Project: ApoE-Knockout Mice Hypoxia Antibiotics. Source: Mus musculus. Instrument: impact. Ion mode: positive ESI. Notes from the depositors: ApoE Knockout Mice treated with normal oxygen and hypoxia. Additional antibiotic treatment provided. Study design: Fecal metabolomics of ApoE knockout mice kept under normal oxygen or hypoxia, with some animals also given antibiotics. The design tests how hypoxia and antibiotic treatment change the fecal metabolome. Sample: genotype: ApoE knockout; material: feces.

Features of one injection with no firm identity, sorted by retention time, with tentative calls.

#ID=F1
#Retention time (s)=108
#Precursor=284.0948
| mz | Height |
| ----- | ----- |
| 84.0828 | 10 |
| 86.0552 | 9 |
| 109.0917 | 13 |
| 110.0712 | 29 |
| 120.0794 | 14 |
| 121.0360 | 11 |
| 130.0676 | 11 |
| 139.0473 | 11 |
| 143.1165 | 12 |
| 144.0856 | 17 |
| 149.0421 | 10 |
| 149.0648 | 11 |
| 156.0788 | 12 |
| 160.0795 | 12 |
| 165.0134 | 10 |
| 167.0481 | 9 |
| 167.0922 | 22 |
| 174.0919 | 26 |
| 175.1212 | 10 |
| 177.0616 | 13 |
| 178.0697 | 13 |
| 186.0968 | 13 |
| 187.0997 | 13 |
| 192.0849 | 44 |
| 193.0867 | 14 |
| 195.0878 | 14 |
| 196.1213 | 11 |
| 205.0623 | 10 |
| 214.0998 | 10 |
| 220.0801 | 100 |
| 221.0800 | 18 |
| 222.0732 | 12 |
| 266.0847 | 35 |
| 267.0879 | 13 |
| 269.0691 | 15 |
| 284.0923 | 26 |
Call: Ion C13H18NO4S+, likely [M+H]+ of C13H17NO4S; structure open. This scan alone may not settle the call. Estimated probability 0.85.
Assigned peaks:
  266.0847: C13H16NO3S+ loss of H2O
  221.0800: C12H13O4+ loss of CH5NS
  220.0801: C12H14NOS+ loss of CH2O2 + H2O
  192.0849: C11H14NS+ loss of C2H4O4
  178.0697: C10H12NS+
  174.0919: C11H12NO+
  167.0481: C12H7O+
  160.0795: C7H14NOS+
  149.0421: C9H9S+
  144.0856: C7H14NS+
  130.0676: C6H12NS+

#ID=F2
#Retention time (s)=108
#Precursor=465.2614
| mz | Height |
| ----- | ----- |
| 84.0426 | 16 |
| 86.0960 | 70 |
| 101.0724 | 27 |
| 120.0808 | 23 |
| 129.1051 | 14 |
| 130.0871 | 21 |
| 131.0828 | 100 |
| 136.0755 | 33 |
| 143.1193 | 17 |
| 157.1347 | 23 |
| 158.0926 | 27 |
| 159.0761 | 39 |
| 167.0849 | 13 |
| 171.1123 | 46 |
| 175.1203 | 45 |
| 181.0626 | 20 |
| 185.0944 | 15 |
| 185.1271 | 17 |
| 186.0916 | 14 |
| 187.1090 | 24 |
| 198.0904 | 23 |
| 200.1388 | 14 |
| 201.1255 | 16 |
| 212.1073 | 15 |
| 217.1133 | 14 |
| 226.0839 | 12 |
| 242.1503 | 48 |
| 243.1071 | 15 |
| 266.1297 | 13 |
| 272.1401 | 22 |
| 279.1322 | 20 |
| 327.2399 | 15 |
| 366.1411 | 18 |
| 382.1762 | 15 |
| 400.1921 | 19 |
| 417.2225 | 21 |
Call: By mass alone: 157.1347 C8H17N2O+, 143.1193 C7H15N2O+, 120.0808 C8H10N+, 101.0724 C4H9N2O+, 86.0960 C5H12N+.

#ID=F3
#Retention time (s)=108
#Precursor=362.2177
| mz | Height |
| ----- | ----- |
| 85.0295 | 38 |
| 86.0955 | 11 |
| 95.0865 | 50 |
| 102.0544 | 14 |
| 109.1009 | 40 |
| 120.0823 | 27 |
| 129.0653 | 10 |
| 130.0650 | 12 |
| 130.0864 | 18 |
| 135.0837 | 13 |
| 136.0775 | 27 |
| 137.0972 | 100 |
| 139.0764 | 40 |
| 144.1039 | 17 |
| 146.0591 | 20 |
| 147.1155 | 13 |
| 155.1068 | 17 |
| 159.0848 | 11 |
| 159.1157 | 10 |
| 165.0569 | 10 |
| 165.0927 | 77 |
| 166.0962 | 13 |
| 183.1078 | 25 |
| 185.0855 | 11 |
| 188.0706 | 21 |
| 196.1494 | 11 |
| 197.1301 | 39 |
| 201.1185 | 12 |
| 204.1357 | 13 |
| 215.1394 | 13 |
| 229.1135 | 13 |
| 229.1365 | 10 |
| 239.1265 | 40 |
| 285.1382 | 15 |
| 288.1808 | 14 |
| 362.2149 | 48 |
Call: Probably CAR 10:1;O3, C17H31NO7, as [M+H]+. Estimated probability 0.76.
Assigned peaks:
  362.2149: precursor
  288.1808: C14H26NO5+ loss of C3H6O2
  188.0706: C11H10NO2+
  165.0927: C10H13O2+
  155.1068: C9H15O2+
  146.0591: C9H8NO+
  139.0764: C8H11O2+
  137.0972: C9H13O+
  130.0864: C6H12NO2+
  130.0650: C9H8N+
  120.0823: C8H10N+
  109.1009: C8H13+
  102.0544: C4H8NO2+
  95.0865: C7H11+
  86.0955: C5H12N+
  85.0295: C4H5O2+

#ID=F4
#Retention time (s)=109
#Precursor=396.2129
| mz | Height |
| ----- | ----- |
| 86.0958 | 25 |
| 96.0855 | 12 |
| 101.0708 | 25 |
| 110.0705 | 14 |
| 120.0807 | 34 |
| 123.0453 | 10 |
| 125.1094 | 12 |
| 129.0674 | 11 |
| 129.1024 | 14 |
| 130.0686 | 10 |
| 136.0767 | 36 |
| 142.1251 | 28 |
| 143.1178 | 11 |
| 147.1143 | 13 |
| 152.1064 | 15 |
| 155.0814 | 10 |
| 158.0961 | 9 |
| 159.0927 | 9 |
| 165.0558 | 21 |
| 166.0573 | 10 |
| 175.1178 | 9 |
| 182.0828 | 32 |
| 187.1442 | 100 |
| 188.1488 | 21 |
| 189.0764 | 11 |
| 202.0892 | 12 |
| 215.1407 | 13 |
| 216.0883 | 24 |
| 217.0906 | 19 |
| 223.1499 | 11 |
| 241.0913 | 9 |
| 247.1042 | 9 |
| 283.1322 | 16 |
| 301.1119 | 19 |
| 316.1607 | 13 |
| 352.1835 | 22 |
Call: Best ion formula, uncertain: C19H30N3O6+. Estimated probability 0.54.
Structure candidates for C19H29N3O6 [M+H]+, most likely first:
  Thr-Ile-Tyr, CCC(C)C(NC(=O)C(N)C(C)O)C(=O)NC(Cc1ccc(O)cc1)C(=O)O 7%
  Thr-Leu-Tyr, CC(C)CC(NC(=O)C(N)C(C)O)C(=O)NC(Cc1ccc(O)cc1)C(=O)O 5%
  none of these 88%
Assigned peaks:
  283.1322: C18H19O3+
  223.1499: C17H19+
  216.0883: C9H14NO5+
  215.1407: C10H19N2O3+
  189.0764: C8H13O5+
  187.1442: C9H19N2O2+
  182.0828: C9H12NO3+
  165.0558: C9H9O3+
  159.0927: C10H11N2+
  158.0961: C11H12N+
  155.0814: C7H11N2O2+
  152.1064: C9H14NO+
  147.1143: C6H15N2O2+
  143.1178: C7H15N2O+
  136.0767: C8H10NO+
  129.1024: C6H13N2O+
  129.0674: C5H9N2O2+
  123.0453: C7H7O2+
  120.0807: C8H10N+
  110.0705: C5H8N3+
  101.0708: C4H9N2O+
  86.0958: C5H12N+

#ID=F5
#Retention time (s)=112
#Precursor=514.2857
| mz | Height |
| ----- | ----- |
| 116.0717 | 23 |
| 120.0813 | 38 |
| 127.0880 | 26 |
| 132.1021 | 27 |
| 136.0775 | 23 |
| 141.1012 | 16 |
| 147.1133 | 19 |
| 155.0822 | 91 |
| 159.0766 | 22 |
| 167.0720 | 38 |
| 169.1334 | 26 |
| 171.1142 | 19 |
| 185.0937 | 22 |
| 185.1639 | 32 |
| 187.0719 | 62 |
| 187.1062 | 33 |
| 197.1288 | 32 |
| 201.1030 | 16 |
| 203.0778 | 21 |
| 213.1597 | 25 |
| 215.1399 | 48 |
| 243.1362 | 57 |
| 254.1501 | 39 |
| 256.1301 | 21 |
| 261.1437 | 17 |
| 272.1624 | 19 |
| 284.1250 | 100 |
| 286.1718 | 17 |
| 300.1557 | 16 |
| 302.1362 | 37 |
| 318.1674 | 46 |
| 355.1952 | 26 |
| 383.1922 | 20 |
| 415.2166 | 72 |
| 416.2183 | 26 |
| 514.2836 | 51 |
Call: Ion C23H40N5O8+, likely [M+H]+ of C23H39N5O8; structure open. This scan alone may not settle the call. Estimated probability 0.90.
Assigned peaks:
  514.2836: precursor
  415.2166: C18H31N4O7+ loss of C5H9NO
  383.1922: C17H27N4O6+
  318.1674: C13H24N3O6+
  302.1362: C12H20N3O6+
  300.1557: C13H22N3O5+
  286.1718: C8H24N5O6+
  284.1250: C12H18N3O5+
  256.1301: C11H18N3O4+
  254.1501: C12H20N3O3+
  243.1362: C11H19N2O4+
  215.1399: C10H19N2O3+
  213.1597: C11H21N2O2+
  203.0778: C6H11N4O4+
  201.1030: C12H13N2O+
  197.1288: C10H17N2O2+
  187.0719: C7H11N2O4+
  185.0937: C8H13N2O3+
  171.1142: C8H15N2O2+
  169.1334: C9H17N2O+
  167.0720: C9H11O3+
  159.0766: C6H11N2O3+
  155.0822: C7H11N2O2+
  147.1133: C6H15N2O2+
  132.1021: C6H14NO2+
  127.0880: C6H11N2O+
  120.0813: C8H10N+
  116.0717: C5H10NO2+

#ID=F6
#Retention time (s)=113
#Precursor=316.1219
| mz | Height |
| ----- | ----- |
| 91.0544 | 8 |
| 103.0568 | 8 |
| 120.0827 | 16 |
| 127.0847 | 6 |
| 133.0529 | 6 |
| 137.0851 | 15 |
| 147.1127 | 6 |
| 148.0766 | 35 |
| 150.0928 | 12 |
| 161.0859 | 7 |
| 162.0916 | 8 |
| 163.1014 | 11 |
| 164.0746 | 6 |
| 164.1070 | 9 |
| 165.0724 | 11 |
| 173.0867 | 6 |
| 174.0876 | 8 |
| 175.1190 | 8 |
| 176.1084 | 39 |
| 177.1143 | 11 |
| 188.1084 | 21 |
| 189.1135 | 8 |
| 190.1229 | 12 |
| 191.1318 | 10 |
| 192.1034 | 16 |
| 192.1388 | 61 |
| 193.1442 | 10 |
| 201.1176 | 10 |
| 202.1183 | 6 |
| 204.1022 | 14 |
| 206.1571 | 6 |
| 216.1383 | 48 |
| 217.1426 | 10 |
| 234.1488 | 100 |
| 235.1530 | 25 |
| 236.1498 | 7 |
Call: By mass alone: 150.0928 C9H12NO+, 91.0544 C7H7+. Tentative formulas, best first: C14H22NO5S+ (87% of fragment height).

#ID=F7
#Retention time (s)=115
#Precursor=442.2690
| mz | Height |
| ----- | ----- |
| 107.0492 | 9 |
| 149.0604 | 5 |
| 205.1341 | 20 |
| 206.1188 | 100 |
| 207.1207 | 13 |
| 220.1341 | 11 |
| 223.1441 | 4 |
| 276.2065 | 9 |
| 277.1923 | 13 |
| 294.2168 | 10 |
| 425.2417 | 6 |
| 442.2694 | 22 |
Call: Ion C25H36N3O4+, likely [M+H]+ of C25H35N3O4; structure open. Class: Phenols. Estimated probability 0.87.
Structure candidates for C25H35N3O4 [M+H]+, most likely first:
  NCCCCN(CCCNC(=O)CCc1ccc(O)cc1)C(=O)CCc1ccc(O)cc1 (in silico) 11%
  O=C(CCc1ccc(O)cc1)NCCCCNCCCNC(=O)CCc1ccc(O)cc1 (in silico) 5%
  none of these 84%
Assigned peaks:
  442.2694: precursor
  425.2417: C25H33N2O4+ loss of NH3
  294.2168: C16H28N3O2+
  277.1923: C16H25N2O2+
  276.2065: C16H26N3O+
  223.1441: C12H19N2O2+
  220.1341: C13H18NO2+
  206.1188: C12H16NO2+
  205.1341: C12H17N2O+
  149.0604: C9H9O2+
  107.0492: C7H7O+

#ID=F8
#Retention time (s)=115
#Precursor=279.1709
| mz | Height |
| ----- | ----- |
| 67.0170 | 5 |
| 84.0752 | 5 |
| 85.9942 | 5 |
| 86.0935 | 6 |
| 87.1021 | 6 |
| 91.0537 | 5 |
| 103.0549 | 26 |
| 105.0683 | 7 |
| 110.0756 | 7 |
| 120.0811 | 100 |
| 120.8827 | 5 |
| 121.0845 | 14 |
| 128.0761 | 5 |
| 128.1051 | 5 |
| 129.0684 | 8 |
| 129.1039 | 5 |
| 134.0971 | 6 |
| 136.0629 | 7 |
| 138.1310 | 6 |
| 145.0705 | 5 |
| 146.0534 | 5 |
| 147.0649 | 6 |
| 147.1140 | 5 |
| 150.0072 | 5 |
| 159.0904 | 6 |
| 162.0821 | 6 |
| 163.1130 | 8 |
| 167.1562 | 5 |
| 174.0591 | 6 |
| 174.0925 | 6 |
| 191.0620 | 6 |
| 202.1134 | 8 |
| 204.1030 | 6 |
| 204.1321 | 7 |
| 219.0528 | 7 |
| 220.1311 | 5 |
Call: [M+H]+ of C15H22N2O3; a weak lead is Phenylalanylisoleucine, CCC(C)C(NC(=O)C(N)Cc1ccccc1)C(=O)O or something close to it. Class: Carboxylic acids and derivatives. Estimated probability 0.59.
Assigned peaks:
  204.1030: C12H14NO2+ loss of C3H9NO
  174.0925: C11H12NO+
  163.1130: C11H15O+
  147.1140: C6H15N2O2+
  134.0971: C9H12N+
  120.0811: C8H10N+
  103.0549: C8H7+
  91.0537: C7H7+
  67.0170: C4H3O+

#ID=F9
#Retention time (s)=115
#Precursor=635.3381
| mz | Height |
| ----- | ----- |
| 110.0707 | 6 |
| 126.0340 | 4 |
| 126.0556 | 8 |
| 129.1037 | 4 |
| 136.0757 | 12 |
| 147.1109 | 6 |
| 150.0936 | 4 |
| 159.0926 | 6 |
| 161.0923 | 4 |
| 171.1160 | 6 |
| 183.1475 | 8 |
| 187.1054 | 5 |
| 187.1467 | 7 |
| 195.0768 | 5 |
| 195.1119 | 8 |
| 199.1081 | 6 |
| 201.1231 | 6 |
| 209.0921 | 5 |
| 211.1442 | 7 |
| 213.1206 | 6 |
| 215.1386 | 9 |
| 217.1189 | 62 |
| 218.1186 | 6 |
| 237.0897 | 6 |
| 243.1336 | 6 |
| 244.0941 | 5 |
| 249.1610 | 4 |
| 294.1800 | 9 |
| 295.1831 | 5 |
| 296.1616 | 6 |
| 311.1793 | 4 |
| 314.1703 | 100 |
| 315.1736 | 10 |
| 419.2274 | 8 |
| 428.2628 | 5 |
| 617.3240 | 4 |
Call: Ion C30H47N6O9+, likely [M+H]+ of C30H46N6O9; structure open. This scan alone may not settle the call. Estimated probability 0.87.
Structure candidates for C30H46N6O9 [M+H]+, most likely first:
  CC(C)CC(NC(=O)C1CCCN1C(=O)C1CCC(=O)N1)C(=O)N1CCCC1C(=O)N1CCCC1C(=O)NC(C(=O)O)C(C)O (in silico) 11%
  none of these 89%
Assigned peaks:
  311.1793: C24H23+
  296.1616: C14H22N3O4+
  295.1831: C19H23N2O+
  249.1610: C14H21N2O2+
  244.0941: C9H14N3O5+
  243.1336: C11H19N2O4+
  218.1186: C13H16NO2+
  215.1386: C10H19N2O3+
  213.1206: C5H17N4O5+
  211.1442: C11H19N2O2+
  209.0921: C10H13N2O3+
  201.1231: C9H17N2O3+
  199.1081: C9H15N2O3+
  195.0768: C9H11N2O3+
  171.1160: C13H15+
  161.0923: C6H13N2O3+
  159.0926: C10H11N2+
  136.0757: C8H10NO+
  129.1037: C6H13N2O+
  126.0556: C6H8NO2+
  110.0707: C5H8N3+

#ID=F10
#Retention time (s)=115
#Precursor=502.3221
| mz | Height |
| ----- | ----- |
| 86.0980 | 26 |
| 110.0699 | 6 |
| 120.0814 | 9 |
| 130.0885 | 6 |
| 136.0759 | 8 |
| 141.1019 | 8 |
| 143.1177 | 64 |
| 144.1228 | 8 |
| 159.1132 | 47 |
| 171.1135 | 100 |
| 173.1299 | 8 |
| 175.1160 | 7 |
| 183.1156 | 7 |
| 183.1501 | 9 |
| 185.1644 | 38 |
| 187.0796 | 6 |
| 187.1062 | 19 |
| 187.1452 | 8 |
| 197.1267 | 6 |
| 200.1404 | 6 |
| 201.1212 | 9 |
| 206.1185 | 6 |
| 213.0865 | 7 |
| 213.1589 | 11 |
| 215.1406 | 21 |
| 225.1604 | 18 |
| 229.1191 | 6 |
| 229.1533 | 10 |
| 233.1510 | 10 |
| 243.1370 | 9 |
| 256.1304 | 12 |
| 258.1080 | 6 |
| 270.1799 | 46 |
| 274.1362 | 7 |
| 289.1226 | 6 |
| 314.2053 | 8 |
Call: Ion C23H44N5O7+, likely [M+H]+ of C23H43N5O7; structure open. Estimated probability 0.72.
Assigned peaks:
  314.2053: C10H28N5O6+
  258.1080: C10H16N3O5+
  256.1304: C11H18N3O4+
  233.1510: C10H21N2O4+
  229.1191: C10H17N2O4+
  225.1604: C12H21N2O2+
  215.1406: C10H19N2O3+
  213.0865: C9H13N2O4+
  206.1185: C12H16NO2+
  200.1404: C9H18N3O2+
  187.1452: C9H19N2O2+
  185.1644: C10H21N2O+
  183.1501: C10H19N2O+
  173.1299: C8H17N2O2+
  171.1135: C8H15N2O2+
  159.1132: C7H15N2O2+
  143.1177: C7H15N2O+
  141.1019: C7H13N2O+
  136.0759: C8H10NO+
  120.0814: C8H10N+

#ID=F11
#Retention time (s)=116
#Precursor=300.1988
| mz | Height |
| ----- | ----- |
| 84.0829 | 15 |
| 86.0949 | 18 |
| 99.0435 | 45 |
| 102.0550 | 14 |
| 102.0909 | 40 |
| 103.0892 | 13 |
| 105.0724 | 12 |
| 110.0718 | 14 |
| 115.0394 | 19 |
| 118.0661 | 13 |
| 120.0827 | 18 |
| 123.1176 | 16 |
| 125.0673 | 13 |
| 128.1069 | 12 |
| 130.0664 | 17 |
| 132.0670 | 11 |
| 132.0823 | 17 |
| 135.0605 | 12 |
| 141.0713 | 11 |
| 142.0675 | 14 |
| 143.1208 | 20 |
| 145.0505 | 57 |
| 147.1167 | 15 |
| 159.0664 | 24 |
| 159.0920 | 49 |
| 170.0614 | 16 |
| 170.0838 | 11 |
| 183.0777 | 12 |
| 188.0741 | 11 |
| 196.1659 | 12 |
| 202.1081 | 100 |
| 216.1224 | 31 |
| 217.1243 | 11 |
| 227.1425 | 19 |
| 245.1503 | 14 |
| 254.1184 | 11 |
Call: By mass alone: 141.0713 C11H9+, 132.0823 C9H10N+, 130.0664 C9H8N+, 123.1176 C9H15+, 118.0661 C8H8N+, 102.0550 C4H8NO2+.

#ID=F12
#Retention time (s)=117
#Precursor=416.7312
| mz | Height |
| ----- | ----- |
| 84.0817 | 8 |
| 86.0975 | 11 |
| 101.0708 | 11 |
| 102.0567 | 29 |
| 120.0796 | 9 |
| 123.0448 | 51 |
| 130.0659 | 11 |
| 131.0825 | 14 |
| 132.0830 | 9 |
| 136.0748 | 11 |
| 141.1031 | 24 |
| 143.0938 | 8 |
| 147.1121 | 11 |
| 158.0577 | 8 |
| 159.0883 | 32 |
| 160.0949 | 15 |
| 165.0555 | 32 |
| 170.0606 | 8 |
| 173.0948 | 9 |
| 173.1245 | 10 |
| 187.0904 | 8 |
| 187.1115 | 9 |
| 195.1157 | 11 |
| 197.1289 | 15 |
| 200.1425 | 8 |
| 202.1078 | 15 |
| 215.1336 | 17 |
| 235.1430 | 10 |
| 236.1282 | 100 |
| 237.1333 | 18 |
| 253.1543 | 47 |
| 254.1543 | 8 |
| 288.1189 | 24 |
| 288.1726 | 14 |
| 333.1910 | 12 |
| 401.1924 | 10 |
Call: By mass alone: 147.1121 C6H15N2O2+, 130.0659 C9H8N+, 101.0708 C4H9N2O+, 86.0975 C5H12N+, 84.0817 C5H10N+.

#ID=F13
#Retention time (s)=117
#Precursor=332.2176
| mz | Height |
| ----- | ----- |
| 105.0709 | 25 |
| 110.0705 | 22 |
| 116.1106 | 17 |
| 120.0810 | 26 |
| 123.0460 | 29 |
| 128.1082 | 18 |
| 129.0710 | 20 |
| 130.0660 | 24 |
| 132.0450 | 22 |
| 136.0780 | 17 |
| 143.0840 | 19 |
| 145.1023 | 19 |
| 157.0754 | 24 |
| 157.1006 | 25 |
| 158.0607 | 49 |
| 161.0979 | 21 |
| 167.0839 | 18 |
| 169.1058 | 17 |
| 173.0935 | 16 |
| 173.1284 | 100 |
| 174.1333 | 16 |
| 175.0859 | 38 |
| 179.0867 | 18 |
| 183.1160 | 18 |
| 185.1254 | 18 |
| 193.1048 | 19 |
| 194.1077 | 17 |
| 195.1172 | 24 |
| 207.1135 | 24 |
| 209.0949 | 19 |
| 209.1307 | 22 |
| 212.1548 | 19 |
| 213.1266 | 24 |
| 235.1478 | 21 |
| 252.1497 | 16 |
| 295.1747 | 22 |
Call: Best ion formula, uncertain: C15H30N3O5+. This scan alone may not settle the call. Estimated probability 0.78.
Structure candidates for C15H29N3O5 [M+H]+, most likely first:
  Ser-Leu-Leu, CC(C)CC(NC(=O)C(CC(C)C)NC(=O)C(N)CO)C(=O)O 8%
  Thr-Val-Leu, CC(C)CC(NC(=O)C(NC(=O)C(N)C(C)O)C(C)C)C(=O)O 7%
  Ser-Ile-Ile, CCC(C)C(NC(=O)C(NC(=O)C(N)CO)C(C)CC)C(=O)O 7%
  Ser-Ile-Leu, CCC(C)C(NC(=O)C(N)CO)C(=O)NC(CC(C)C)C(=O)O 4%
  Ser-Leu-Ile, CCC(C)C(NC(=O)C(CC(C)C)NC(=O)C(N)CO)C(=O)O 3%
  none of these 71%
Assigned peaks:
  183.1160: C14H15+
  179.0867: C14H11+
  175.0859: C10H11N2O+
  173.1284: C8H17N2O2+
  173.0935: C7H13N2O3+
  158.0607: C10H8NO+
  157.1006: C12H13+
  157.0754: C10H9N2+
  145.1023: C11H13+
  132.0450: C8H6NO+
  130.0660: C9H8N+
  129.0710: C10H9+
  128.1082: C7H14NO+
  120.0810: C8H10N+
  110.0705: C5H8N3+
  105.0709: C8H9+

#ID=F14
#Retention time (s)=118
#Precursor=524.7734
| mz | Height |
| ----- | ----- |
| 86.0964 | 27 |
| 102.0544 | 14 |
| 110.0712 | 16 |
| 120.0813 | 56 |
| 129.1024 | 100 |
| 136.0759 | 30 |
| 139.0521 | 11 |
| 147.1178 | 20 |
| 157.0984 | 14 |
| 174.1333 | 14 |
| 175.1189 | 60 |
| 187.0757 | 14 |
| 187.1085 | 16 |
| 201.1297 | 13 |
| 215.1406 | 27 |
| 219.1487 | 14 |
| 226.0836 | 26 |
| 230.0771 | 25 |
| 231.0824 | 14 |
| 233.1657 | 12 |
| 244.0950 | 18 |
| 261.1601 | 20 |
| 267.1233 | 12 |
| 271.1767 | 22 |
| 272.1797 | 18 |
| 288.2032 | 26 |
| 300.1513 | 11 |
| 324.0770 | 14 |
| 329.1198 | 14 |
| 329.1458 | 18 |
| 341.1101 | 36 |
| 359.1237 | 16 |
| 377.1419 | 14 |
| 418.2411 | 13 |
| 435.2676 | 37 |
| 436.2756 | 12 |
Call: By mass alone: 147.1178 C11H15+, 120.0813 C8H10N+, 102.0544 C4H8NO2+, 86.0964 C5H12N+.

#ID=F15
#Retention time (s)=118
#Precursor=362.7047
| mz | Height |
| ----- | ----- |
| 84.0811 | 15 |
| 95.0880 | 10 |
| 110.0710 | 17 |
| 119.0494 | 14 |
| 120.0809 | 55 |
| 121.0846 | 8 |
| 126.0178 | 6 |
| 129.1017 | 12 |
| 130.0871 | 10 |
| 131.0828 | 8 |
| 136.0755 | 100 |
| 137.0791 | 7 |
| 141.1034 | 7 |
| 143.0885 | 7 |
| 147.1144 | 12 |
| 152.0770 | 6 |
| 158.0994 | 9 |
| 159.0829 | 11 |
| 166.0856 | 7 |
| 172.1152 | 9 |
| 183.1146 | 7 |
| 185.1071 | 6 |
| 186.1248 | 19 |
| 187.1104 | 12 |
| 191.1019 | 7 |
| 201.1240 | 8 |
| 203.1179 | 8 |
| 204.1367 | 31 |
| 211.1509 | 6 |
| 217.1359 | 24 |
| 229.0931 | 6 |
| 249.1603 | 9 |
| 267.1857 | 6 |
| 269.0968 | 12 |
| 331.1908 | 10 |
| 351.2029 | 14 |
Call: By mass alone: 141.1034 C7H13N2O+, 120.0809 C8H10N+, 84.0811 C5H10N+.

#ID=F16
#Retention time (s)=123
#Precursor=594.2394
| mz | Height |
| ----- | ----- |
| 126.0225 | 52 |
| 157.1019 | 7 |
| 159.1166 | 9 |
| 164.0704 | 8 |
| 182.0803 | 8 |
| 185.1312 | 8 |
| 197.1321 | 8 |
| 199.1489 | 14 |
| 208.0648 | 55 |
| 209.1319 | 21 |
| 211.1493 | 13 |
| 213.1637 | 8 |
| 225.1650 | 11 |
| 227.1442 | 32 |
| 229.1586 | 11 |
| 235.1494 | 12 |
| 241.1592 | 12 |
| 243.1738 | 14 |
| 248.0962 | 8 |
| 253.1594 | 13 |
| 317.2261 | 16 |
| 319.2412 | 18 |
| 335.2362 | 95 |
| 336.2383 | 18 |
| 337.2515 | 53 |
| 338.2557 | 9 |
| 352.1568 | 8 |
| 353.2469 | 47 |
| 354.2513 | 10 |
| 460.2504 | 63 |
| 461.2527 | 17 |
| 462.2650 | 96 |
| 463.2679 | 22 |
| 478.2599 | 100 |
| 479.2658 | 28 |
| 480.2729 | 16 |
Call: Best ion formula, uncertain: C26H44NO10S2+. Class: Steroids and steroid derivatives. Estimated probability 0.64.
Structure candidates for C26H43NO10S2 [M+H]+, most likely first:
  CC(CCC(=O)NCCS(=O)(=O)O)C1CCC2C3C(O)C=C4CC(OS(=O)(=O)O)CCC4(C)C3CC(O)C12C 30%
  none of these 70%
Assigned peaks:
  353.2469: C24H33O2+
  352.1568: C18H26NO4S+
  337.2515: C24H33O+
  335.2362: C24H31O+
  319.2412: C24H31+
  317.2261: C24H29+
  253.1594: C18H21O+
  248.0962: C10H18NO4S+
  243.1738: C17H23O+
  241.1592: C17H21O+
  235.1494: C18H19+
  229.1586: C16H21O+
  227.1442: C16H19O+
  225.1650: C17H21+
  213.1637: C16H21+
  211.1493: C16H19+
  209.1319: C16H17+
  208.0648: C7H14NO4S+
  199.1489: C15H19+
  197.1321: C15H17+
  182.0803: C9H12NO3+
  164.0704: C9H10NO2+
  159.1166: C12H15+
  157.1019: C12H13+
  126.0225: C2H8NO3S+
